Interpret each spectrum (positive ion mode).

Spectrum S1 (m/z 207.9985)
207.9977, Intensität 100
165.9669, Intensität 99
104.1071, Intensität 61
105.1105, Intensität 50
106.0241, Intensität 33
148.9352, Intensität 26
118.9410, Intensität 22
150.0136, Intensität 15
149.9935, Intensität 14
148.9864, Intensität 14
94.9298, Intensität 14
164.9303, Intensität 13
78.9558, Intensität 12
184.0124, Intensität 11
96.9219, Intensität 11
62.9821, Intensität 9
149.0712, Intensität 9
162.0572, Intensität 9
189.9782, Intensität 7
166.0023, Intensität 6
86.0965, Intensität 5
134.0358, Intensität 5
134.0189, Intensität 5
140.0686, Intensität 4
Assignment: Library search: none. No confident formula. Neutral losses: C5H7NO3 to 78.9558. Observed at 18 s.

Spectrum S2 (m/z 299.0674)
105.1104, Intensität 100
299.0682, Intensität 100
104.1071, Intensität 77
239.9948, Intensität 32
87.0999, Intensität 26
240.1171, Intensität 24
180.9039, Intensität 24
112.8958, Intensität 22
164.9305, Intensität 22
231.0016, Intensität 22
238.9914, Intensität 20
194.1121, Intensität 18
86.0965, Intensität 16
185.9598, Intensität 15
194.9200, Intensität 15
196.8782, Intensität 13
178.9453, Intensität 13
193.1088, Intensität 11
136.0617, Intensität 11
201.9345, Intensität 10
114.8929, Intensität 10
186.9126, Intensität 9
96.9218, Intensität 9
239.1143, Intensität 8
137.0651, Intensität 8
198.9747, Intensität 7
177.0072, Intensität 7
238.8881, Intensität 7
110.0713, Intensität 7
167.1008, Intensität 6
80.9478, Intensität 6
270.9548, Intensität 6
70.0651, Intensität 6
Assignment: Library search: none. No confident formula. Neutral losses: C3H9N to 239.9948. By mass alone: 136.0617 C5H6N5+, 110.0713 C5H8N3+, 86.0965 C5H12N+, 70.0651 C4H8N+. Commonly read as 86.0965 (leucine or isoleucine immonium), though other structures fit. Observed at 20 s.

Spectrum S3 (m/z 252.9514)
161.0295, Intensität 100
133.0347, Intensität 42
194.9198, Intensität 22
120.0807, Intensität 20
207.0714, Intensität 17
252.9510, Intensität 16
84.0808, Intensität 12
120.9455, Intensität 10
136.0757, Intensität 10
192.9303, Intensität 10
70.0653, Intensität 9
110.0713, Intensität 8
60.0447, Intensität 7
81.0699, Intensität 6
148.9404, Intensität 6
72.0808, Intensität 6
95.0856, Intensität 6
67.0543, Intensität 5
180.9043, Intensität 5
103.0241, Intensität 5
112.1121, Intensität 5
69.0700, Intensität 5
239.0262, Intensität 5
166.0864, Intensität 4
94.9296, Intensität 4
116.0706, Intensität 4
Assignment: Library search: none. No confident formula. Neutral losses: C2H4O2 to 192.9303. Observed at 23 s.

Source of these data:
Source: Mus musculus
Acquired on: Q Exactive
Sample metadata: setting: 2.5 cm from anus; method: reverse phase C8, positive ESI, Q Exactive Plus, ddMS2; material: large intestine tissue; health: healthy; time: 12 days post infection; treatment: uninfected control
Data set: Mice GIMap Large-Intestine Positive
Repository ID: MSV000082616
